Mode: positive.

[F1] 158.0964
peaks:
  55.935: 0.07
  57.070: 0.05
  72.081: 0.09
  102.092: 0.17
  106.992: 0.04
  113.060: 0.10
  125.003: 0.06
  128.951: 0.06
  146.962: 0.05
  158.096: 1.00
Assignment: Unassigned. It comes off at 9.2 min.

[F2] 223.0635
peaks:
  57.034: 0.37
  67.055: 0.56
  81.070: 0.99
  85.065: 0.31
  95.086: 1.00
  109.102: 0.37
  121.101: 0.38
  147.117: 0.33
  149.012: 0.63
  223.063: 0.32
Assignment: Small ions: 95.086 C7H11+, 85.065 C5H9O+, 81.070 C6H9+. It comes off at 9.3 min.

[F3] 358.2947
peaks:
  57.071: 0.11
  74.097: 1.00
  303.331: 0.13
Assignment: Tentative composition C20H40NO4+. It comes off at 9.5 min.
Peaks:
- 57.071 C4H9+
- 74.097 C4H12N+

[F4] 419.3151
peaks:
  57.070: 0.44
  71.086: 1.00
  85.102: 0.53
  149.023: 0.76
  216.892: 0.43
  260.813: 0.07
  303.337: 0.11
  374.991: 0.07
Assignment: Small ions: 149.023 C8H5O3+, 85.102 C6H13+. It comes off at 10.1 min.

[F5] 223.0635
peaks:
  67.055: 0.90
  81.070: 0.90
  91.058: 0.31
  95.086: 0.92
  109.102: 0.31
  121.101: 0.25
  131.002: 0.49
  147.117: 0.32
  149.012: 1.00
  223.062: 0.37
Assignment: Small ions: 95.086 C7H11+. It comes off at 10.4 min.

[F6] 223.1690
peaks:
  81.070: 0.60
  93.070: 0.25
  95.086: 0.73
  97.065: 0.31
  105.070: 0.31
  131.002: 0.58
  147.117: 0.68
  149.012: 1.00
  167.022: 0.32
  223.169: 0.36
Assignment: The ion is C14H23O2+. It comes off at 10.6 min.
Peaks:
- 81.070 C6H9+
- 93.070 C7H9+
- 95.086 C7H11+
- 97.065 C6H9O+
- 105.070 C8H9+
- 147.117 C11H15+
- 223.169 precursor

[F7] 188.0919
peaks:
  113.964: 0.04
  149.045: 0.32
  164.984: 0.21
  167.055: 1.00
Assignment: Likely siloxane background ion. It comes off at 10.7 min.

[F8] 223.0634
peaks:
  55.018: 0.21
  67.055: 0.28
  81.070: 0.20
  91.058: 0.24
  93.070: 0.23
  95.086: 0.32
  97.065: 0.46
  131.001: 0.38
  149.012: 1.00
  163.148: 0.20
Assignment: Small ions: 97.065 C6H9O+, 93.070 C7H9+, 81.070 C6H9+, 67.055 C5H7+. It comes off at 10.7 min.

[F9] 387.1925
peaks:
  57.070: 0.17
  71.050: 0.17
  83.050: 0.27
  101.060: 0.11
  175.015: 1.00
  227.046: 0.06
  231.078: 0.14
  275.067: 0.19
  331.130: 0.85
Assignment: Tentative composition C21H27N2O5+. It comes off at 10.8 min.
Peaks:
- 57.070 C4H9+
- 71.050 C4H7O+
- 83.050 C5H7O+
- 101.060 C5H9O2+
- 275.067 C13H11N2O5+
- 331.130 C17H19N2O5+

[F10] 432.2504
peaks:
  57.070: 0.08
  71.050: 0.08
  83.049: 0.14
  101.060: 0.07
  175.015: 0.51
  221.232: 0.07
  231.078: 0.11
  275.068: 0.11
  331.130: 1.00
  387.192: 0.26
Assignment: Small ions: 101.060 C5H9O2+, 83.049 C5H7O+. It comes off at 10.8 min.

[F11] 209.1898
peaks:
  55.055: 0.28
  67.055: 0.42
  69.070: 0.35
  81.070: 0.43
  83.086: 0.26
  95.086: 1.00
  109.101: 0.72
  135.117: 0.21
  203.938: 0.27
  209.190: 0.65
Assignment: C14H25O+; most likely C14H26O2 as [M+H-H2O]+. No structure assigned. It comes off at 10.8 min.
Peaks:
- 55.055 C4H7+
- 67.055 C5H7+
- 69.070 C5H9+
- 81.070 C6H9+
- 83.086 C6H11+
- 95.086 C7H11+
- 109.101 C8H13+
- 135.117 C10H15+
- 209.190 precursor

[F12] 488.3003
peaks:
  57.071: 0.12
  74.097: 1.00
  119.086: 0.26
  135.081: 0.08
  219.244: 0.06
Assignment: Candidate ion formulas, none certain: C28H42NO6+ (score 0.68, explains 58%). If C28H42NO6+: main product ions: 135.081 C9H11O+, 119.086 C9H11+, 74.097 C4H12N+, 57.071 C4H9+. It comes off at 10.9 min.

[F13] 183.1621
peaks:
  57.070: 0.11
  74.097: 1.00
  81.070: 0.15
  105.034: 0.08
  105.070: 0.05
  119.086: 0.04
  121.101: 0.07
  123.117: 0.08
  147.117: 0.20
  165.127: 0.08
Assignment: Small ions: 123.117 C9H15+, 74.097 C4H12N+. It comes off at 11.2 min.

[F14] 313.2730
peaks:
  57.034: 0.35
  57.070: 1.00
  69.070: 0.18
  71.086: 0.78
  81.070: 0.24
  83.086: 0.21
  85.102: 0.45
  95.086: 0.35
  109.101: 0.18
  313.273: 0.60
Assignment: Likely the lipid MG 16:0 (C19H38O4, [M+H-H2O]+). It comes off at 11.2 min.
Peaks:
- 57.034 C3H5O+
- 57.070 C4H9+
- 69.070 C5H9+
- 71.086 C5H11+
- 81.070 C6H9+
- 83.086 C6H11+
- 85.102 C6H13+
- 95.086 C7H11+
- 109.101 C8H13+
- 313.273 precursor

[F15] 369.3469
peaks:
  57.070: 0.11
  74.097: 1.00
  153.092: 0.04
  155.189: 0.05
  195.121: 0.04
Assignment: Tentative composition C22H45N2O2+. It comes off at 11.3 min.
Peaks:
- 57.070 C4H9+
- 74.097 C4H12N+
- 153.092 C9H13O2+

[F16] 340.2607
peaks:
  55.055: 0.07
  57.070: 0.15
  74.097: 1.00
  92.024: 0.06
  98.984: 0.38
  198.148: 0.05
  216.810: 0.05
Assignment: Small ions: 74.097 C4H12N+, 55.055 C4H7+. It comes off at 11.5 min.

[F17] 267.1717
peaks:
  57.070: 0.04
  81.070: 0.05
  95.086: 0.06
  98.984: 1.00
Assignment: [M+H]+ of C12H27O4P, probably Tributyl phosphate, CCCCOP(=O)(OCCCC)OCCCC. Class: Organic phosphoric acids and derivatives. It comes off at 11.5 min.
Structure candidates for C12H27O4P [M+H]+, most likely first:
- Tributyl phosphate, CCCCOP(=O)(OCCCC)OCCCC, p=0.88
- something else, p=0.12
Peaks:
- 57.070 C4H9+
- 81.070 C6H9+
- 95.086 C7H11+
- 98.984 H4O4P+

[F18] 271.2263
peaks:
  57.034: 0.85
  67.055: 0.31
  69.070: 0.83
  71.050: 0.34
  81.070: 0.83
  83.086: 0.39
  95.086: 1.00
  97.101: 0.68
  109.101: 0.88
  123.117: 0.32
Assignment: The ion is C16H31O3+. A better scan would help confirm this. It comes off at 11.6 min.
Peaks:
- 57.034 C3H5O+
- 67.055 C5H7+
- 69.070 C5H9+
- 71.050 C4H7O+
- 81.070 C6H9+
- 83.086 C6H11+
- 95.086 C7H11+
- 97.101 C7H13+
- 109.101 C8H13+
- 123.117 C9H15+

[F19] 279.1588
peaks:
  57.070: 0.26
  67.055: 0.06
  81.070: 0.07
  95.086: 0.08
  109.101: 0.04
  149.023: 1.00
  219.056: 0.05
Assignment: Likely Dibutyl phthalate, CCCCOC(=O)c1ccccc1C(=O)OCCCC or a close isomer (C16H22O4, [M+H]+). Class: Benzene and substituted derivatives. It comes off at 11.9 min.
Structure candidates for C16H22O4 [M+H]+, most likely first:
- Dibutyl phthalate, CCCCOC(=O)c1ccccc1C(=O)OCCCC, p=0.80
- Diisobutyl phthalate, CC(C)COC(=O)c1ccccc1C(=O)OCC(C)C, p=0.06
- something else, p=0.14
Peaks:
- 57.070 C4H9+
- 67.055 C5H7+
- 81.070 C6H9+
- 95.086 C7H11+
- 109.101 C8H13+
- 149.023 C8H5O3+

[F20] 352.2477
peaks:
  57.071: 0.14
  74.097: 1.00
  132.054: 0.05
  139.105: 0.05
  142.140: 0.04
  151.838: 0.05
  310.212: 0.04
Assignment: Tentative composition C20H34NO4+. It comes off at 11.9 min.
Peaks:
- 57.071 C4H9+
- 74.097 C4H12N+

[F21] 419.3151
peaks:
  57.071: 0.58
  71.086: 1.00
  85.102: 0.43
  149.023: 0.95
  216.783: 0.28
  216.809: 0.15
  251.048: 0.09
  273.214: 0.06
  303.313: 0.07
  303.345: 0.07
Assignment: Small ions: 149.023 C8H5O3+, 85.102 C6H13+. It comes off at 11.9 min.

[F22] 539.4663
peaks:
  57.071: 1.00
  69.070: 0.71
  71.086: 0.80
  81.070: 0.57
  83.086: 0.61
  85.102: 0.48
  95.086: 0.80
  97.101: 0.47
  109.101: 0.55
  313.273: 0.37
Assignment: C33H63O5+; most likely C33H62O5 as [M+H]+. No structure assigned. Class: Glycerolipids. It comes off at 12.2 min.
Peaks:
- 57.071 C4H9+
- 69.070 C5H9+
- 71.086 C5H11+
- 81.070 C6H9+
- 83.086 C6H11+
- 85.102 C6H13+
- 95.086 C7H11+
- 97.101 C7H13+
- 109.101 C8H13+
- 313.273 C19H37O3+

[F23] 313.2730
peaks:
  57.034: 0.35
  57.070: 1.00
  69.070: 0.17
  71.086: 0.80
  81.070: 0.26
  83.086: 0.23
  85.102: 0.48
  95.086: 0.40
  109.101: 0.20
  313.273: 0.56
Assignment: Likely the lipid MG 16:0 (C19H38O4, [M+H-H2O]+). It comes off at 12.3 min.
Peaks:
- 57.034 C3H5O+
- 57.070 C4H9+
- 69.070 C5H9+
- 71.086 C5H11+
- 81.070 C6H9+
- 83.086 C6H11+
- 85.102 C6H13+
- 95.086 C7H11+
- 109.101 C8H13+
- 313.273 precursor

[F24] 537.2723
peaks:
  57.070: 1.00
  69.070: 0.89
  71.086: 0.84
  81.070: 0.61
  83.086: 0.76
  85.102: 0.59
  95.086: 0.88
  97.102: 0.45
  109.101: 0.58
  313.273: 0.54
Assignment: Small ions: 109.101 C8H13+, 97.102 C7H13+, 95.086 C7H11+, 85.102 C6H13+, 83.086 C6H11+, 81.070 C6H9+. It comes off at 12.3 min.

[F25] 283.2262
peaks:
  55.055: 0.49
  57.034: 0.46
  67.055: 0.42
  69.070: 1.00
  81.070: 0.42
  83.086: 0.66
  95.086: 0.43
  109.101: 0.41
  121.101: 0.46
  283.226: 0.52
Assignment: C17H31O3+; most likely C17H32O4 as [M+H-H2O]+. No structure assigned. Class: Glycerolipids. It comes off at 12.3 min.
Peaks:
- 55.055 C4H7+
- 57.034 C3H5O+
- 67.055 C5H7+
- 69.070 C5H9+
- 81.070 C6H9+
- 83.086 C6H11+
- 95.086 C7H11+
- 109.101 C8H13+
- 121.101 C9H13+
- 283.226 precursor

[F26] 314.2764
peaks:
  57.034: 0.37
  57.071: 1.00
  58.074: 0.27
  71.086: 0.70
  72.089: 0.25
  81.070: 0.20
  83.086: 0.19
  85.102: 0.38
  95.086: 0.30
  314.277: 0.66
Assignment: Tentatively the lipid MG 16:0 (C19H38O4, [M+H-H2O]+). The selected precursor is its M+1 isotope peak. It comes off at 12.4 min.

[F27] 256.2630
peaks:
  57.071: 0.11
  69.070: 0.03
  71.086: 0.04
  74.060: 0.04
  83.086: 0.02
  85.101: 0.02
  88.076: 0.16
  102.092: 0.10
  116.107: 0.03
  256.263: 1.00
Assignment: Likely Palmitamide, CCCCCCCCCCCCCCCC(N)=O or a close isomer (C16H33NO, [M+H]+). Class: Fatty Acyls. It comes off at 12.5 min.
Structure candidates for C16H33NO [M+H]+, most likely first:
- Palmitamide, CCCCCCCCCCCCCCCC(N)=O, p=0.87
- something else, p=0.13
Peaks:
- 57.071 C4H9+
- 69.070 C5H9+
- 71.086 C5H11+
- 74.060 C3H8NO+
- 83.086 C6H11+
- 85.101 C6H13+
- 88.076 C4H10NO+
- 102.092 C5H12NO+
- 116.107 C6H14NO+
- 256.263 precursor

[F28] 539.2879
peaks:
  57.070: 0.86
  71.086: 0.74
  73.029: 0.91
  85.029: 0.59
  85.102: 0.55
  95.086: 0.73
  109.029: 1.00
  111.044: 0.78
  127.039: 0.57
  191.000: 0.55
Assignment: Small ions: 127.039 C6H7O3+, 111.044 C6H7O2+, 109.029 C6H5O2+, 95.086 C7H11+, 85.102 C6H13+, 85.029 C4H5O2+. It comes off at 13.2 min.

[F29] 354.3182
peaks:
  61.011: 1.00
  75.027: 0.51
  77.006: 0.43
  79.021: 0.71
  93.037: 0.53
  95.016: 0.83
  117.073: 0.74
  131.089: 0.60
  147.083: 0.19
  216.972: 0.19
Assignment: No confident match or formula. It comes off at 13.2 min.

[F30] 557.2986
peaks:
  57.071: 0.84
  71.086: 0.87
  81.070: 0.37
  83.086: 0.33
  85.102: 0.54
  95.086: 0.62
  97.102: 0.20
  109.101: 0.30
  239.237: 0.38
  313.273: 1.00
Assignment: The ion is C25H49O11S+. Class: Glycerolipids. It comes off at 13.6 min.
Peaks:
- 57.071 C4H9+
- 71.086 C5H11+
- 81.070 C6H9+
- 83.086 C6H11+
- 85.102 C6H13+
- 95.086 C7H11+
- 97.102 C7H13+
- 109.101 C8H13+
- 239.237 C16H31O+

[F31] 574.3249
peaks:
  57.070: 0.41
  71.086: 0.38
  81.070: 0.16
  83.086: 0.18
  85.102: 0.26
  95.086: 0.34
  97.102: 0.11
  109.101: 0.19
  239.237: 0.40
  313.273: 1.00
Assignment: Tentatively the lipid SQMG 16:0 (C25H48O11S, [M+NH4]+). It comes off at 13.7 min.
Peaks:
- 57.070 C4H9+
- 71.086 C5H11+
- 81.070 C6H9+
- 83.086 C6H11+
- 85.102 C6H13+
- 95.086 C7H11+
- 97.102 C7H13+
- 109.101 C8H13+
- 239.237 C16H31O+
- 313.273 C19H37O3+

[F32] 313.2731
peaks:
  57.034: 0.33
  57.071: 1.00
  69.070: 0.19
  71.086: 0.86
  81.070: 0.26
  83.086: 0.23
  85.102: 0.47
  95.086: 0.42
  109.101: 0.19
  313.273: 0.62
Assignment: Likely the lipid MG 16:0 (C19H38O4, [M+H-H2O]+). It comes off at 13.9 min.
Peaks:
- 57.034 C3H5O+
- 57.071 C4H9+
- 69.070 C5H9+
- 71.086 C5H11+
- 81.070 C6H9+
- 83.086 C6H11+
- 85.102 C6H13+
- 95.086 C7H11+
- 109.101 C8H13+
- 313.273 precursor

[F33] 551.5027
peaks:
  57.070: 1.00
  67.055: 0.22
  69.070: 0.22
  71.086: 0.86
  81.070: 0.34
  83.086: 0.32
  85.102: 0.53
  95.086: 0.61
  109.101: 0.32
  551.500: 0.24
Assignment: Tentative composition C35H67O4+. It comes off at 14.0 min.
Peaks:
- 57.070 C4H9+
- 67.055 C5H7+
- 69.070 C5H9+
- 71.086 C5H11+
- 81.070 C6H9+
- 83.086 C6H11+
- 85.102 C6H13+
- 95.086 C7H11+
- 109.101 C8H13+
- 551.500 precursor

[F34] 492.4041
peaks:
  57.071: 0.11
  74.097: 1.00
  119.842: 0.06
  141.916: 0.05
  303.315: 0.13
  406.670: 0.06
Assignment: Tentative composition C30H54NO4+. It comes off at 14.6 min.
Peaks:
- 57.071 C4H9+

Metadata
Organism: Synechococcus elongatus
Acquired on: Q Exactive HF
Preparation in this study: Cells extracted with 20% or 80% methanol; analysed by LC-MS/MS on a Q Exactive HF.
Study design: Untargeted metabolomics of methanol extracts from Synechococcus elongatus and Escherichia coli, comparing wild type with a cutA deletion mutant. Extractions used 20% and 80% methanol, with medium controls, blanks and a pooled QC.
Extract: 20% methanol
Genotype: cutA knockout
Strain: PCC 7942
Title: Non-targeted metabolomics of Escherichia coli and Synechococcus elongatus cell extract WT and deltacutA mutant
